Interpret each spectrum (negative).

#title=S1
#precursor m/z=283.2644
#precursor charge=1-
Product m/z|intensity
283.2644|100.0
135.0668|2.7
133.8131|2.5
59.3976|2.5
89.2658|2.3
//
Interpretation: The ion is C18H35O2-. A better scan would help confirm this. It comes off at 1.2 min. Collision energy 77.

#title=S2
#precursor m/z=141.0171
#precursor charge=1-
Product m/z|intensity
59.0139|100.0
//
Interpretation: Ion formula probably C4H6NaO4-. This ion alone may not settle the call. It comes off at 1.2 min. Collision energy 77.
Assigned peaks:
- 59.0139 = C2H3O2- (C2H3NaO2 lost)

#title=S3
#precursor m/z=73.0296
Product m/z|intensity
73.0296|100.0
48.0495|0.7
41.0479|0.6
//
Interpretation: The ion is C3H5O2-. A better scan would help confirm this. It comes off at 1.2 min. Collision energy 77.

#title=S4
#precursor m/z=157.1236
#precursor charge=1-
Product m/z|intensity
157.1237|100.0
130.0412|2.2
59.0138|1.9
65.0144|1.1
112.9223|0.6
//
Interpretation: Likely formula C9H18O2 ([M-H]-, ion C9H17O2-). It comes off at 1.2 min. Collision energy 77.

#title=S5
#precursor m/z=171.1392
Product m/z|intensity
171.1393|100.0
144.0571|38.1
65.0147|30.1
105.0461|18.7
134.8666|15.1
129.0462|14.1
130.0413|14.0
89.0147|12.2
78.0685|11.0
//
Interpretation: Likely formula C10H20O2 ([M-H]-, ion C10H19O2-). The spectrum may be mixed. It comes off at 1.2 min. Collision energy 77.

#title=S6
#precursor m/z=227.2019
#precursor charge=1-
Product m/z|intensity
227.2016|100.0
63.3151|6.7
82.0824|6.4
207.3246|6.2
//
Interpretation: The ion is C14H27O2-. A better scan would help confirm this. It comes off at 1.2 min. Collision energy 77.

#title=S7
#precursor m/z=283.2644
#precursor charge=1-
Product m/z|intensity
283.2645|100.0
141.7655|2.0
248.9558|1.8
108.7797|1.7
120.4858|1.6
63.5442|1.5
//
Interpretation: The ion is C18H35O2-. A better scan would help confirm this. It comes off at 1.3 min. Collision energy 77.

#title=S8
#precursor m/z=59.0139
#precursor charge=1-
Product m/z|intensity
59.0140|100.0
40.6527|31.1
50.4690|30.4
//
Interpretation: The ion is C2H3O2-. A better scan would help confirm this. It comes off at 1.3 min. Collision energy 77.

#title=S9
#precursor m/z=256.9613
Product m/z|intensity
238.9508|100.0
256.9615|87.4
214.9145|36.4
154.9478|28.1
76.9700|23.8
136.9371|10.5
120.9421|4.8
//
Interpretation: Likely inorganic or metal-containing ion. It comes off at 1.3 min. Collision energy 77.

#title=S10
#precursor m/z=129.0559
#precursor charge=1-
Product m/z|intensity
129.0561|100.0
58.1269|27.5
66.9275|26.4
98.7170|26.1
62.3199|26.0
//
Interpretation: The ion is C6H9O3-. A better scan would help confirm this. It comes off at 1.3 min. Collision energy 77.

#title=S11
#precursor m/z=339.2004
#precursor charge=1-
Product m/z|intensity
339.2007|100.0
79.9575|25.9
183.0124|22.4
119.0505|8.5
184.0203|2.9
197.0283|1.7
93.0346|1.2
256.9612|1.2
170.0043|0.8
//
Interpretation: Reads as calcium adduct ion (CaC13H35N2O3S-). It comes off at 1.3 min. Collision energy 77.

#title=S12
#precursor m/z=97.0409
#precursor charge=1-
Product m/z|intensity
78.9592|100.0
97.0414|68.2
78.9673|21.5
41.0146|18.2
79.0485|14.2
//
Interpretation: The ion is C4H5N2O-. A better scan would help confirm this. It comes off at 1.3 min. Collision energy 77.

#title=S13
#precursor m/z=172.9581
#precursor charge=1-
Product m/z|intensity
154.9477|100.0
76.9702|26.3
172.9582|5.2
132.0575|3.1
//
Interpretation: Ion formula probably C2H5O5S2-. A better scan would help confirm this. It comes off at 1.3 min. Collision energy 77.
Assigned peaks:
- 76.9702 = CHO2S- (CH4O3S lost)
- 154.9477 = C2H3O4S2- (H2O lost)
- 172.9582 = precursor

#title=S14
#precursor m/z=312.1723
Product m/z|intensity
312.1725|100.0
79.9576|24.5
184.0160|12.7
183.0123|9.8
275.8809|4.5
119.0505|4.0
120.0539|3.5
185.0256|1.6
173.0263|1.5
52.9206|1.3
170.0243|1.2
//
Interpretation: Likely formula C17H28O3S ([M-H]-, ion C17H27O3S-). The selected precursor is its M+1 isotope peak. It comes off at 1.3 min. Collision energy 77.

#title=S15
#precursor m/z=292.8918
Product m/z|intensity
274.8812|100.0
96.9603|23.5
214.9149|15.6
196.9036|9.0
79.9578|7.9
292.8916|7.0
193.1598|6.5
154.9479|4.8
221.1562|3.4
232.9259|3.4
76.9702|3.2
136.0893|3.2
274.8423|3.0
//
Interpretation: Likely inorganic or metal-containing ion. It comes off at 1.3 min. Collision energy 77.

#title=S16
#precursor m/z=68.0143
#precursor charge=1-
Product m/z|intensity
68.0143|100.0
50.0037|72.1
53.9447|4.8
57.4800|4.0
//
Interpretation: Likely formula C3H3NO ([M-H]-, ion C3H2NO-). A better scan would help confirm this. It comes off at 1.3 min. Collision energy 77.
Possible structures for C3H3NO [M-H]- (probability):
- Propiolamide, C#CC(N)=O: 0.09
- 3-oxopropanenitrile, N#CCC=O: 0.07
- 2-aminocycloprop-2-en-1-one, Nc1cc1=O: 0.06
- Acetyl cyanide, CC(=O)C#N: 0.05
- not listed: 0.73
Assigned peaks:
- 50.0037 = C3N- (H2O lost)
- 68.0143 = precursor

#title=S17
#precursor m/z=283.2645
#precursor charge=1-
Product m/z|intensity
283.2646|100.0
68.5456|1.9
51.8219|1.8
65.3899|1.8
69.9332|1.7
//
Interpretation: The ion is C18H35O2-. A better scan would help confirm this. It comes off at 1.3 min. Collision energy 77.

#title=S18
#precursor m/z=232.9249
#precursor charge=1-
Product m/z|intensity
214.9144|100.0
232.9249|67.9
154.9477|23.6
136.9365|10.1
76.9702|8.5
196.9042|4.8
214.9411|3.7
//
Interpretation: Likely inorganic or metal-containing ion. It comes off at 1.3 min. Collision energy 77.

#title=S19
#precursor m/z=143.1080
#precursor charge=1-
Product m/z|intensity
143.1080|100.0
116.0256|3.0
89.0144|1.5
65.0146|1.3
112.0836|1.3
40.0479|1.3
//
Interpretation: The ion is C8H15O2-. It comes off at 1.3 min. Collision energy 77.

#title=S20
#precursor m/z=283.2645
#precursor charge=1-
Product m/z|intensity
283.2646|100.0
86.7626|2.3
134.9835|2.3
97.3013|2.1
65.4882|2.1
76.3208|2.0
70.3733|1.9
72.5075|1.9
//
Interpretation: Ion formula probably C18H35O2-. A better scan would help confirm this. It comes off at 1.4 min. Collision energy 77.

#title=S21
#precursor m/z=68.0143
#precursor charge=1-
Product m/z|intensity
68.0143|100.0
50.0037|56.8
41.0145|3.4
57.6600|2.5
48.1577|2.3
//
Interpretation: Likely formula C3H3NO ([M-H]-, ion C3H2NO-). It comes off at 1.4 min. Collision energy 77.
Assigned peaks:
- 50.0037 = C3N- (H2O lost)
- 68.0143 = precursor

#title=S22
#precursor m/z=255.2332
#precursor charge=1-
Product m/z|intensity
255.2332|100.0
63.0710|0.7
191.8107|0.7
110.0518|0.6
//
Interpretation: The ion is C16H31O2-. May be an in-source fragment. It comes off at 1.4 min. Collision energy 77.

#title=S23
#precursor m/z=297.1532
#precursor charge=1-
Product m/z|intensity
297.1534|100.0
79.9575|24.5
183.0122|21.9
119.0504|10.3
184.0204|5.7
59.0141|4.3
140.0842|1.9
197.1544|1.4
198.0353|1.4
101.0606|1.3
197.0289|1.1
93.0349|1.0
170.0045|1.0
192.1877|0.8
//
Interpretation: [M-H]- of C16H26O3S; a weak lead is 4-decan-3-ylbenzenesulfonic acid, CCCCCCCC(CC)c1ccc(S(=O)(=O)O)cc1 or something close to it. Class: Benzene and substituted derivatives. It comes off at 1.4 min. Collision energy 77.
Possible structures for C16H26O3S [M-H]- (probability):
- 4-decan-3-ylbenzenesulfonic acid, CCCCCCCC(CC)c1ccc(S(=O)(=O)O)cc1: 0.26
- 4-decan-5-ylbenzenesulfonic acid, CCCCCC(CCCC)c1ccc(S(=O)(=O)O)cc1: 0.13
- C10-LAS, CCCCCCC(CCC)c1ccc(S(=O)(=O)O)cc1: 0.10
- 4-decan-2-ylbenzenesulfonic acid, CCCCCCCCC(C)c1ccc(S(=O)(=O)O)cc1: 0.09
- not listed: 0.42
Assigned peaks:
- 59.0141 = C2H3O2-
- 93.0349 = C6H5O-
- 101.0606 = C5H9O2- (C11H16OS lost)
- 119.0504 = C8H7O- (C8H18O2S lost)
- 183.0122 = C8H7O3S- (C8H18 lost)
- 184.0204 = C8H8O3S-•
- 197.0289 = C9H9O3S- (C7H16 lost)
- 197.1544 = C12H21O2- (C4H4OS lost)
- 297.1534 = precursor

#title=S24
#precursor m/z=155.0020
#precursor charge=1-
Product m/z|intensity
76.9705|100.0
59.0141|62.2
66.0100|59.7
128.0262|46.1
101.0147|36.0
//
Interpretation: Ion formula probably C3H7O5S-. A better scan would help confirm this. It comes off at 1.4 min. Collision energy 77.
Possible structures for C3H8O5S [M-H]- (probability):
- methyl 2,2-dihydroxyethanesulfonate, COS(=O)(=O)CC(O)O: 0.05
- 1,2,3-trihydroxypropane-1-sulfinic acid, O=S(O)C(O)C(O)CO: 0.03
- 1,3-dihydroxypropan-2-yl hydrogen sulfite, O=S(O)OC(CO)CO: 0.03
- not listed: 0.89
Assigned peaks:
- 59.0141 = C2H3O2- (CH4O3S lost)
- 76.9705 = CHO2S- (C2H6O3 lost)

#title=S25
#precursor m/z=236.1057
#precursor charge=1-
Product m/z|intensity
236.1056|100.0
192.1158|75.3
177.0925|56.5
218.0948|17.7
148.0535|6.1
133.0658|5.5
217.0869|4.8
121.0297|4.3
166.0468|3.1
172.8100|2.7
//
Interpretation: Candidate ion formulas, none certain: C9H19NO4P-, score 0.21. Neutral losses: H2O to 218.0948, CO2 to 192.1158. It comes off at 1.4 min. Collision energy 77.

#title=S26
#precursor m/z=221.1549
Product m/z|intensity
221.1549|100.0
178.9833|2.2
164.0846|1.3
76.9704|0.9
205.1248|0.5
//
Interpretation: The ion is C14H21O2-. May be an in-source fragment. It comes off at 1.4 min. Collision energy 77.

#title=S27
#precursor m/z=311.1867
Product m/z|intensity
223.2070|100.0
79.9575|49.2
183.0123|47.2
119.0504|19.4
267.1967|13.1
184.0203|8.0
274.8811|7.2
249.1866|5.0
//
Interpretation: Likely formula C17H28O5 ([M-H]-, ion C17H27O5-). The spectrum may be mixed. It comes off at 1.5 min. Collision energy 77.
Possible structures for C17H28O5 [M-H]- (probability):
- 11-(2-hydroxy-3,4-dimethyl-5-oxofuran-2-yl)undecanoic acid, CC1=C(C)C(O)(CCCCCCCCCCC(=O)O)OC1=O: 0.19
- COC(C)(C)CCCC(C)CC=C(C(=O)O)C(C)=CC(=O)O: 0.15
- 5-oxo-2-(1-oxododecan-2-yl)oxolane-2-carboxylic acid, CCCCCCCCCCC(C=O)C1(C(=O)O)CCC(=O)O1: 0.03
- not listed: 0.63
Assigned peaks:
- 119.0504 = C8H7O- (C9H20O4 lost)
- 223.2070 = C15H27O- (C2O4 lost)
- 249.1866 = C16H25O2- (CH2O3 lost)
- 267.1967 = C16H27O3- (CO2 lost)

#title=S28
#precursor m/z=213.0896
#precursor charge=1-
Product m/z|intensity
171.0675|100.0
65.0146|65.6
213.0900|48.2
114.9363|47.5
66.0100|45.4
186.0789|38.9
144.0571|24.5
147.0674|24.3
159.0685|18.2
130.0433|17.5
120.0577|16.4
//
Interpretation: Ion formula probably C10H9N6-. It comes off at 1.5 min. Collision energy 77.
Assigned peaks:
- 65.0146 = C3HN2- (C7H8N4 lost)
- 120.0577 = C6H6N3- (C4H3N3 lost)
- 144.0571 = C8H6N3- (C2H3N3 lost)
- 147.0674 = C7H7N4- (C3H2N2 lost)
- 159.0685 = C8H7N4- (C2H2N2 lost)
- 171.0675 = C9H7N4- (CH2N2 lost)
- 186.0789 = C9H8N5- (HCN lost)
- 213.0900 = precursor

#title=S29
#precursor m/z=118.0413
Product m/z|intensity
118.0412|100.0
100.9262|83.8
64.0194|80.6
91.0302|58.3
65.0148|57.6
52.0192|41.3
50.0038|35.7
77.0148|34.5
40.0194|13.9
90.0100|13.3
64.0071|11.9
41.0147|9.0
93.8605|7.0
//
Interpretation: Likely formula C6H5N3 ([M-H]-, ion C6H4N3-). It comes off at 1.5 min. Collision energy 77.
Possible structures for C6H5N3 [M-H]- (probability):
- 5H-pyrrolo[2,3-b]pyrazine, c1cnc2[nH]ccc2n1: 0.07
- propane-1,1,3-tricarbonitrile, N#CCCC(C#N)C#N: 0.05
- Pyrazolopyrimidine, c1cnc2ccnn2c1: 0.03
- not listed: 0.85
Assigned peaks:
- 40.0194 = C2H2N- (C4H2N2 lost)
- 50.0038 = C3N- (C3H4N2 lost)
- 52.0192 = C3H2N- (C3H2N2 lost)
- 64.0071 = C3N2-•
- 64.0194 = C4H2N- (C2H2N2 lost)
- 65.0148 = C3HN2- (C3H3N lost)
- 77.0148 = C4HN2- (C2H3N lost)
- 90.0100 = C4N3- (C2H4 lost)
- 91.0302 = C5H3N2- (HCN lost)
- 118.0412 = precursor

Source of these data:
Source: Escherichia coli
Acquired on: Thermo Orbitrap Exploris 240
Run details: strain: clinical isolate; material: bacterial cell pellet; dose: 4x MIC; time: 0 h
Title: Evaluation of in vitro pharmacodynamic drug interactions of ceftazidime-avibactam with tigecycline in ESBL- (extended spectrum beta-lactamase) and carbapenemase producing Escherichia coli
